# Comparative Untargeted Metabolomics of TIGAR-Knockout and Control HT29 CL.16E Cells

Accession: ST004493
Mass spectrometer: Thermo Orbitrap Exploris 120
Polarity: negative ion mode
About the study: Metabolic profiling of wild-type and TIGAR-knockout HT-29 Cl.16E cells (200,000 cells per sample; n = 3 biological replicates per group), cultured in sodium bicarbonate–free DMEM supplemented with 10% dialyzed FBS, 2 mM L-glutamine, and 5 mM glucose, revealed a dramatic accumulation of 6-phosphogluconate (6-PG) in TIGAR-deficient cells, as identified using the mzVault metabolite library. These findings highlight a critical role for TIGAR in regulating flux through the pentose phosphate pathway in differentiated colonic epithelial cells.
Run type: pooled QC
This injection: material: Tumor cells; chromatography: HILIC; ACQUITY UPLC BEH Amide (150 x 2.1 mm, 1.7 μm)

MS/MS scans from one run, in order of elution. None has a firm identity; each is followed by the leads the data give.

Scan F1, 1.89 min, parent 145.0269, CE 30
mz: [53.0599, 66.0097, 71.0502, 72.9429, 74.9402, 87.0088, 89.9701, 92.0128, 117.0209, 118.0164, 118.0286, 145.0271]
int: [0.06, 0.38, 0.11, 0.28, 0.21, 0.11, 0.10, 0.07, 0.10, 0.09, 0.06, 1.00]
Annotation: Best ion formula, uncertain: C5HN6-. The spectrum may be mixed.

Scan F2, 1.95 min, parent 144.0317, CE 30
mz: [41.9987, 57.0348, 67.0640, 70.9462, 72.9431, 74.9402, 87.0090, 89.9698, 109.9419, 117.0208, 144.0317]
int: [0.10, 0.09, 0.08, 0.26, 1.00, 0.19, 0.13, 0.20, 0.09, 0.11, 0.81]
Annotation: Reads as inorganic or metal-containing ion. (p = 0.80) The spectrum may be mixed.

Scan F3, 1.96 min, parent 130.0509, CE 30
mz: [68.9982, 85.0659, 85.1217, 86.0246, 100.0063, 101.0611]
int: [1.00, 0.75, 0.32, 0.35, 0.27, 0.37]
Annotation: Fragments: 86.0246 C3H4NO2-, 68.9982 C3HO2-. The ion is C5H8NO3-. The spectrum may be mixed.

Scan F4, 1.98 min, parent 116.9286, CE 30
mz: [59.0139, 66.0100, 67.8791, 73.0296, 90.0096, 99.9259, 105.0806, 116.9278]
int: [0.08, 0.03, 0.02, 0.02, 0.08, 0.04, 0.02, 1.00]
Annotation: Not annotated.

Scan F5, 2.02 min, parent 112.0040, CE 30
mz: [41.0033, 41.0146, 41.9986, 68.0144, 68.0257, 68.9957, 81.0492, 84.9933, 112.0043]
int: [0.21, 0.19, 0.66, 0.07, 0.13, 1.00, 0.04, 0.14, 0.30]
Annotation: Assigned ions: 84.9933 C3HO3-, 68.0144 C3H2NO-, 41.9986 CNO-, 41.0033 C2HO-. The ion is C4H2NO3-. The spectrum may be mixed.

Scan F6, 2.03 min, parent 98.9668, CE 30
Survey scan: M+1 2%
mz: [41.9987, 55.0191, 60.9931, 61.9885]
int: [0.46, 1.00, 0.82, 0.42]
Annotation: Best ion formula, uncertain: CH2ClO3-. What was isolated is the M+2 isotope of that ion.

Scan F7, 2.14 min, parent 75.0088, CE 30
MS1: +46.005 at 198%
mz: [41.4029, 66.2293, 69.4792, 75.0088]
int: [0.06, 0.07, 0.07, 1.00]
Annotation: The ion is C2H3O3-. Possibly formed in the source.

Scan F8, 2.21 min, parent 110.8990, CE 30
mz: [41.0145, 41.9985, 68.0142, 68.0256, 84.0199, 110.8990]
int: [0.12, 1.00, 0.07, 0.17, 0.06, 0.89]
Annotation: No annotation. The spectrum may be mixed.

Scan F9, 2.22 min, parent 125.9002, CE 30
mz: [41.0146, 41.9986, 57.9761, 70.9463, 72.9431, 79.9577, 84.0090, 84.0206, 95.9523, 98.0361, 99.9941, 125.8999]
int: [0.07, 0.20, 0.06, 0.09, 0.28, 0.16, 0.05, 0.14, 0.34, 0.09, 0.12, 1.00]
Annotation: Unknown. The spectrum may be mixed.

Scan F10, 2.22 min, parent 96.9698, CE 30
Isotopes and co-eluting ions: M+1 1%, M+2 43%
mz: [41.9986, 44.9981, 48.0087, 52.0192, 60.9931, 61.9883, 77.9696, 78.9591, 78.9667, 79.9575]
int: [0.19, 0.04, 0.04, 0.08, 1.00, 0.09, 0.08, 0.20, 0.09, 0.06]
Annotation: Neutral losses: H2O to 78.9591, HCl to 60.9931.

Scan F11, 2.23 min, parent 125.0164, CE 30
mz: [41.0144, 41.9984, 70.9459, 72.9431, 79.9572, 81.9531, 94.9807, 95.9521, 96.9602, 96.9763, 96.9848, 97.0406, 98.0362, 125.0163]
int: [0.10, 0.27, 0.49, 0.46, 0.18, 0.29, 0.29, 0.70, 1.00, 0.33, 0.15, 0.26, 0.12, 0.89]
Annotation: Reads as inorganic or metal-containing ion. (p = 0.80) The spectrum may be mixed.

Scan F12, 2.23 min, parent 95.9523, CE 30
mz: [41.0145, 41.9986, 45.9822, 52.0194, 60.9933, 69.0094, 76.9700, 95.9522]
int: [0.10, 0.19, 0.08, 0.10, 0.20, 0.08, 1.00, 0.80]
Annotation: Reads as inorganic or metal-containing ion. (p = 0.80) The spectrum may be mixed.

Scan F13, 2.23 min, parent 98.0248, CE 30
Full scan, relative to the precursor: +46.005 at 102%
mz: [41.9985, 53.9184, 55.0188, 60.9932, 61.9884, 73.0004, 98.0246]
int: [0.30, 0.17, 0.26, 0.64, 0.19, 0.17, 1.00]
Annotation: Assigned ions: 55.0188 C3H3O-, 41.9985 CNO-. The ion is C4H4NO2-.

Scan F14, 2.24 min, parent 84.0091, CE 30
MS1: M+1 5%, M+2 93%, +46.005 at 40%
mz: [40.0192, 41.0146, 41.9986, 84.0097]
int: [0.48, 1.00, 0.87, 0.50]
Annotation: Assigned ions: 41.9986 CNO-, 40.0192 C2H2N-. Ion C3H2NO2-, likely [M-H]- of C3H3NO2; structure open. (p = 0.92).
Possible structures for C3H3NO2 [M-H]- (probability): 0.49 Cyanoacetic acid, N#CCC(=O)O; 0.17 1H-azirine-2-carboxylic acid, O=C(O)C1=CN1; 0.34 none of these

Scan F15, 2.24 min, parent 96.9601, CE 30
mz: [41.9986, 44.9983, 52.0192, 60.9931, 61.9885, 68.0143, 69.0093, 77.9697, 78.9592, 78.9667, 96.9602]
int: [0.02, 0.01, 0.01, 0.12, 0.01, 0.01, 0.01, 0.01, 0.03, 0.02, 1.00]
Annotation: Not annotated. The spectrum may be mixed.
